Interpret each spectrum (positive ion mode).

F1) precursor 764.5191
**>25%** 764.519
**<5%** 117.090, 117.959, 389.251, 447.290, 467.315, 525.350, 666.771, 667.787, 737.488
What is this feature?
Ion formula probably C43H75NO8P+. This scan alone may not settle the call. Observed at 11.2 min.

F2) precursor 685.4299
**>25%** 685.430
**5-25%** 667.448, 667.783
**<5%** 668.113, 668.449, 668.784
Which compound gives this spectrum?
Composition C42H63NaO4P+; not identified further. Another ion of the same compound would help confirm this. Observed at 11.4 min.

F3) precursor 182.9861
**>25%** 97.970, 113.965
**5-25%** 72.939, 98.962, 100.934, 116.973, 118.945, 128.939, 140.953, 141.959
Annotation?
Likely inorganic or metal-containing ion. Observed at 12.4 min.

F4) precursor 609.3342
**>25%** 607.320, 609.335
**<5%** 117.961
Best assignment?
Ion formula probably C34H50NaO8+. This scan alone may not settle the call. Observed at 11.3 min.

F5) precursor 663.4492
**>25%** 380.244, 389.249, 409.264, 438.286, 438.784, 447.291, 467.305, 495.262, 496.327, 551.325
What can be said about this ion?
Ion formula probably C42H64O4P+. This scan alone may not settle the call. Observed at 11.4 min.
Candidates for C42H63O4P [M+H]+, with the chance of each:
  Tris(2,4-di-tert-butylphenyl)phosphate, CC(C)(C)c1ccc(OP(=O)(Oc2ccc(C(C)(C)C)cc2C(C)(C)C)Oc2ccc(C(C)(C)C)cc2C(C)(C)C)c(C(C)(C)C)c1 (0.30)
  tris(2,6-ditert-butylphenyl) phosphate, CC(C)(C)c1cccc(C(C)(C)C)c1OP(=O)(Oc1c(C(C)(C)C)cccc1C(C)(C)C)Oc1c(C(C)(C)C)cccc1C(C)(C)C (0.04)
  other (0.66)
Peak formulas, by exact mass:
  m/z 551.325 C34H48O4P+
  m/z 495.262 C30H40O4P+

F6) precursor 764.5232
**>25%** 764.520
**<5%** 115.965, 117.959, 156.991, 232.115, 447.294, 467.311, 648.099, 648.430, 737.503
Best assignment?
Ion formula probably C43H75NO8P+. Observed at 11.0 min.
Peak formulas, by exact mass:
  m/z 764.520 C43H75NO8P+ precursor
  m/z 232.115 C17H14N+
  m/z 156.991 C2H6O6P+

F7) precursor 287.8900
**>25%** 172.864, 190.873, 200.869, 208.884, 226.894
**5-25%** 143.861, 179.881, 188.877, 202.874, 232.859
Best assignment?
Likely inorganic or metal-containing ion. Observed at 12.4 min.

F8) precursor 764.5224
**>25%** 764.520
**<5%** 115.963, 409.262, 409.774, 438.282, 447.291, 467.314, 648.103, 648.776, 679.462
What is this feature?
Ion formula probably C43H75NO8P+. This scan alone may not settle the call. Observed at 11.1 min.

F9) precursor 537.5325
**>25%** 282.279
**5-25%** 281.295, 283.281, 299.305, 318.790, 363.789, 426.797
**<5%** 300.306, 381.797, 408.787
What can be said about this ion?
[M+H]+ of C34H68N2O2; a weak lead is N-[2-(hexadecanoylamino)ethyl]hexadecanamide, CCCCCCCCCCCCCCCC(=O)NCCNC(=O)CCCCCCCCCCCCCCC or something close to it. Class: Fatty Acyls. This scan alone may not settle the call. Observed at 11.3 min.
Candidates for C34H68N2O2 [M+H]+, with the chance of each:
  N-[2-(hexadecanoylamino)ethyl]hexadecanamide, CCCCCCCCCCCCCCCC(=O)NCCNC(=O)CCCCCCCCCCCCCCC (0.68)
  other (0.32)
Peak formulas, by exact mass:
  m/z 299.305 C18H39N2O+
  m/z 282.279 C18H36NO+
  m/z 281.295 C18H37N2+

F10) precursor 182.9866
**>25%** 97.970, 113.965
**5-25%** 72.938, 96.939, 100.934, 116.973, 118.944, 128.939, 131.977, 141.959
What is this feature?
Likely inorganic or metal-containing ion. Observed at 12.3 min.

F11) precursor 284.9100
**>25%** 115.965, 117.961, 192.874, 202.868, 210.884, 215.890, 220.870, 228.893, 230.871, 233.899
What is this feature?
Likely inorganic or metal-containing ion. Observed at 11.1 min.

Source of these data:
Source: Homo sapiens
MS platform: maXis
Clinical group: pregnant
Method: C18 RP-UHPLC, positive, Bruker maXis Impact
Treatment: before probiotic supplement
Material: rectal swab
Project: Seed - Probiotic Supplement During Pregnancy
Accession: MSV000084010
